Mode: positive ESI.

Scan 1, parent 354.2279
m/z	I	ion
67.0544	121	C5H7+
81.0699	162	C6H9+
95.0856	151	C7H11+
109.1012	167	C8H13+
137.0962	130	C9H13O+
151.1118	549	C10H15O+
154.1227	1000	C9H16NO+
172.1332	687	C9H18NO2+
196.1333	533	C11H18NO2+
214.1438	158	C11H20NO3+
261.2215	129	C18H29O+ loss of CH3NO4
277.2159	157	C18H29O2+ loss of CH3NO3
293.2110	966	C18H29O3+ loss of CH3NO2
294.2430	213
Interpretation: Best ion formula, uncertain: C19H32NO5+. It comes off at 5.8 min.

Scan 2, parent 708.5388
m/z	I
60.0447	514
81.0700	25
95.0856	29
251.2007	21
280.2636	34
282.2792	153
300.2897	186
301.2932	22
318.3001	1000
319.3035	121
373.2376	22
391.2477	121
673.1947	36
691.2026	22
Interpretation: Fragments with one fitting formula: 60.0447 C2H6NO+. Ranked ion formulas (unconfirmed): C41H74NO8+ (score 0.16, explains 79%). It comes off at 5.8 min.

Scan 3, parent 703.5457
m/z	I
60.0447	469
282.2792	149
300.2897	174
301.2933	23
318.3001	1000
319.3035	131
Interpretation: Ranked ion formulas (unconfirmed): C38H75N2O9+ (score 0.54, explains 85%). If C38H75N2O9+: assigned ions: 318.3001 C18H40NO3+, 300.2897 C18H38NO2+, 282.2792 C18H36NO+, 60.0447 C2H6NO+. It comes off at 5.8 min.

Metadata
Source: Alternaria
Instrument: Q Exactive
Study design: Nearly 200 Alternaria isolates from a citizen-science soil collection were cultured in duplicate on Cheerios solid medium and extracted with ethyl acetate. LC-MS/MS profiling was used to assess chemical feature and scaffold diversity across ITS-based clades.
This injection: material: fungal culture extract; time: 3 weeks; method: C18 reverse phase, positive ESI, Q Exactive; extract: ethyl acetate
Title: Chemical and Genetic Fungal Diversity
